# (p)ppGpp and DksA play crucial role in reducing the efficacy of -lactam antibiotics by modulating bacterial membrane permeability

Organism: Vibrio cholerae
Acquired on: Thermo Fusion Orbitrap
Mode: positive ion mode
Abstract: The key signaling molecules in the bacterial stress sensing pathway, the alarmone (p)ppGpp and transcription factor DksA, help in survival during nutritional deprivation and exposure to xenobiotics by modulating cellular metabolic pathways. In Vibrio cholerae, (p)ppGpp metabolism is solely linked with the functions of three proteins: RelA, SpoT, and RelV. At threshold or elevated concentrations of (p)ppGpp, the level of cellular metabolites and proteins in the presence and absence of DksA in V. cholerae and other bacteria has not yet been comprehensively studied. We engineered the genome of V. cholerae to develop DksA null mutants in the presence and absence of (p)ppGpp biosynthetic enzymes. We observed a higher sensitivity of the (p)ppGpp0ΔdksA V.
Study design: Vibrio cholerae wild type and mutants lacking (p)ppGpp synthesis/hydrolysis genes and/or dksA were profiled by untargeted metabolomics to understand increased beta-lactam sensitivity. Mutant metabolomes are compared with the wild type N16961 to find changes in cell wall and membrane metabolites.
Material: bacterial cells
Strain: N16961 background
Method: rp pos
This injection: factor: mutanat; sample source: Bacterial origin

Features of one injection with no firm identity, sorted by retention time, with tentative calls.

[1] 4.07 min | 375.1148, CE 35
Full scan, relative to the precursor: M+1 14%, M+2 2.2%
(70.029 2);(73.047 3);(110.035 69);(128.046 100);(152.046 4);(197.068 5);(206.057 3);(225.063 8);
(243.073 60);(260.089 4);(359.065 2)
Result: [M+H]+ of C13H18N4O9, probably Nc1c(C(=O)NC(CC(=O)O)C(=O)O)ncn1C1OC(CO)C(O)C1O. Class: Purine nucleosides.
Candidates for C13H18N4O9 [M+H]+, with the chance of each: 74% Nc1c(C(=O)NC(CC(=O)O)C(=O)O)ncn1C1OC(CO)C(O)C1O; 26% none of these
Fragment ions: 243.073: C8H11N4O5+ from *n1cnc(C(=O)NC(CC(=O)O)C(=O)O)c1N; 225.063: C8H9N4O4+; 197.068: C7H9N4O3+; 128.046: C4H6N3O2+; 110.035: C4H4N3O+

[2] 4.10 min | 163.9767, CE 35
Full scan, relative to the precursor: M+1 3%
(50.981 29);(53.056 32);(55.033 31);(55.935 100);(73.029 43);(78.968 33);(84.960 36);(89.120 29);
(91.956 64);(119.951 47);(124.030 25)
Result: Reads as inorganic or metal-containing ion. This scan alone may not settle the call.

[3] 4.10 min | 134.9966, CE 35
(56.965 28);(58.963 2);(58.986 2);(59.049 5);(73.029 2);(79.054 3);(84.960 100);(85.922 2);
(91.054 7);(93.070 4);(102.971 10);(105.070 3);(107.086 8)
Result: Reads as inorganic or metal-containing ion. The spectrum may be mixed.

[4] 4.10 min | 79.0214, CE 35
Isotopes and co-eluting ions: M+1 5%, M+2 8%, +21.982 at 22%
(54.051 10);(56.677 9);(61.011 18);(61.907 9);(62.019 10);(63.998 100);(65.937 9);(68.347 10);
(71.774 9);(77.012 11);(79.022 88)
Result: [M+H]+ of C2H6OS, probably Dimethyl sulfoxide, C[S+](C)[O-]. This scan alone may not settle the call.
Candidates for C2H6OS [M+H]+, with the chance of each: 84% Dimethyl sulfoxide, C[S+](C)[O-]; 16% none of these
Fragment ions: 79.022: C2H7OS+ precursor; 61.011: C2H5S+ (loss of H2O)

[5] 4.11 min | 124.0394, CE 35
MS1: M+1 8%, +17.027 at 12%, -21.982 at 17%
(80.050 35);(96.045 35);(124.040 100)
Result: Tentatively nicotinic acid, O=C(O)c1cccnc1 or a related isomer (C6H5NO2, [M+H]+). Class: Pyridines and derivatives.
Candidates for C6H5NO2 [M+H]+, with the chance of each: 38% nicotinic acid, O=C(O)c1cccnc1; 10% Isonicotinic acid, O=C(O)c1ccncc1; 52% none of these
Fragment ions: 124.040: C6H6NO2+ precursor; 96.045: C5H6NO+ (loss of CO); 80.050: C5H6N+ (loss of CO2)

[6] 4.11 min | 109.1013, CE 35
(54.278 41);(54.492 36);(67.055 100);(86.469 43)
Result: The ion is C8H13+. This scan alone may not settle the call. Much of the strong signal is not assigned to this ion.

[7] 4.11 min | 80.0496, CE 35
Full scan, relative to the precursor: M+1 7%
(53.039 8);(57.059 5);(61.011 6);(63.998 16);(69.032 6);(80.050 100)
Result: Best ion formula, uncertain: C5H6N+. Possibly formed in the source.

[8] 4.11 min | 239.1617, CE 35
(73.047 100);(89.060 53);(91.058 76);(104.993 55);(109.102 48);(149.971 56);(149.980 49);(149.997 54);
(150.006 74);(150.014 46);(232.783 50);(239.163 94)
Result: Reads as siloxane background ion. This scan alone may not settle the call. The spectrum may be mixed.

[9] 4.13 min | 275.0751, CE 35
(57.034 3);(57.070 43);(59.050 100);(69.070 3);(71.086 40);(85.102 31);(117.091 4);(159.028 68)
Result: Tentatively Deoxyinosine, O=c1[nH]cnc2c1ncn2C1CC(O)C(CO)O1 or a related isomer (C10H12N4O4, [M+Na]+). The spectrum may be mixed.
Candidates for C10H12N4O4 [M+Na]+, with the chance of each: 38% Deoxyinosine, O=c1[nH]cnc2c1ncn2C1CC(O)C(CO)O1; 62% none of these
Fragment ions: 159.028: C5H4N4NaO+; 59.050: C3H7O+; 57.070: C4H9+

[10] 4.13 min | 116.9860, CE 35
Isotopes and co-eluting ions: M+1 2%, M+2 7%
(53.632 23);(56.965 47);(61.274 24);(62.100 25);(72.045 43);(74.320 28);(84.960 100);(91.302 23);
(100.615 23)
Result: Reads as inorganic or metal-containing ion. This scan alone may not settle the call.

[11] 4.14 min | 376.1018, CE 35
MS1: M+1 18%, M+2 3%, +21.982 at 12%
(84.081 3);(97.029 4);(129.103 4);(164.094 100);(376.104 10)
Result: Ion C12H19N5O7P+, likely [M+H]+ of C12H18N5O7P; structure open. Class: Purine nucleotides.
Candidates for C12H18N5O7P [M+H]+, with the chance of each: 8% CCNc1ncnc2c1ncn2C1OC(COP(=O)(O)O)C(O)C1O (in silico); 7% N(6),N(6)-dimethyl-AMP, CN(C)c1ncnc2c1ncn2C1OC(COP(=O)(O)O)C(O)C1O; 85% none of these
Fragment ions: 376.104: C12H19N5O7P+ precursor; 164.094: C7H10N5+

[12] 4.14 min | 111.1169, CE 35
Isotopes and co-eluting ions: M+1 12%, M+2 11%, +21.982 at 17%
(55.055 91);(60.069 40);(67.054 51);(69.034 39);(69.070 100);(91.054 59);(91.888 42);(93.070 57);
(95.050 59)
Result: The ion is C8H15+.

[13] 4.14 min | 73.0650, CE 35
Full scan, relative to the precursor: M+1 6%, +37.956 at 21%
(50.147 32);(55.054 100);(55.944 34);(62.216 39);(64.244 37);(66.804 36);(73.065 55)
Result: The ion is C4H9O+. Much of the strong signal is not assigned to this ion.

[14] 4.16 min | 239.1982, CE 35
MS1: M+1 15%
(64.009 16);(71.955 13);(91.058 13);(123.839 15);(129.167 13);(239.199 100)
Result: The ion is C13H28NaO2+. Another ion of the same compound would help confirm this.

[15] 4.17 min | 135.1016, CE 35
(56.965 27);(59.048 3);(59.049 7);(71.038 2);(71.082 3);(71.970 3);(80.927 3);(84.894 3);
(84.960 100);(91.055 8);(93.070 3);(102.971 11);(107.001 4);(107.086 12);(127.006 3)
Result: Best ion formula, uncertain: C6H15O3+. Much of the strong signal is not assigned to this ion. The spectrum may be mixed.

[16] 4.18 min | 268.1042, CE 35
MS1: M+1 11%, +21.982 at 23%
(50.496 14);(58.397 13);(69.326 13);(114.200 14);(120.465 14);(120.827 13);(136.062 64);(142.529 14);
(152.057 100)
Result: [M+H]+ of C10H13N5O4; probably Adenosine, Nc1ncnc2c1ncn2C1OC(CO)C(O)C1O or a near isomer.
Candidates for C10H13N5O4 [M+H]+, with the chance of each: 41% Adenosine, Nc1ncnc2c1ncn2C1OC(CO)C(O)C1O; 59% none of these
Fragment ions: 152.057: C5H6N5O+; 136.062: C5H6N5+

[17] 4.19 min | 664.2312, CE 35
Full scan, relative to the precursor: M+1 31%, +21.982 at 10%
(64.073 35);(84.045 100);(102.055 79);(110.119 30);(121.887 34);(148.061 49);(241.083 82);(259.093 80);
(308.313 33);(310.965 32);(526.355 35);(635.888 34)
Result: Ion C25H38N5O16+, likely [M+H]+ of C25H37N5O16; structure open.
Candidates for C25H37N5O16 [M+H]+, with the chance of each: 9% gamma-Glu-gamma-Glu-gamma-Glu-gamma-Glu-Glu, NC(CCC(=O)NC(CCC(=O)NC(CCC(=O)NC(CCC(=O)NC(CCC(=O)O)C(=O)O)C(=O)O)C(=O)O)C(=O)O)C(=O)O; 5% NC(CCC(=O)O)C(=O)NC(CCC(=O)NC(CCC(=O)NC(CCC(=O)NC(CCC(=O)O)C(=O)O)C(=O)O)C(=O)O)C(=O)O; 5% NC(CCC(=O)O)C(=O)NC(CCC(=O)O)C(=O)NC(CCC(=O)O)C(=O)NC(CCC(=O)O)C(=O)NC(CCC(=O)O)C(=O)O (in silico); 5% NC(CCC(=O)NC(CCC(=O)O)C(=O)NC(CCC(=O)O)C(=O)NC(CCC(=O)O)C(=O)NC(CCC(=O)O)C(=O)O)C(=O)O (in silico); 4% NC(CCC(=O)NC(CCC(=O)O)C(=O)NC(CCC(=O)NC(CCC(=O)NC(CCC(=O)O)C(=O)O)C(=O)O)C(=O)O)C(=O)O; 72% none of these
Fragment ions: 259.093: C10H15N2O6+; 241.083: C10H13N2O5+; 148.061: C5H10NO4+; 102.055: C4H8NO2+; 84.045: C4H6NO+

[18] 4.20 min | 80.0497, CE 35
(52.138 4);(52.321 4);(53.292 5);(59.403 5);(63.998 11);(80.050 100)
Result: The ion is C5H6N+. This scan alone may not settle the call.

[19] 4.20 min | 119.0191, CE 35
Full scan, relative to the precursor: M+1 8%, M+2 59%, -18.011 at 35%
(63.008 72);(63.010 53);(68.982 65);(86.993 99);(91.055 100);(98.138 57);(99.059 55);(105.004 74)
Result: Probably not a sample metabolite as such: magnesium adduct ion, MgC2H7O4+. This scan alone may not settle the call.
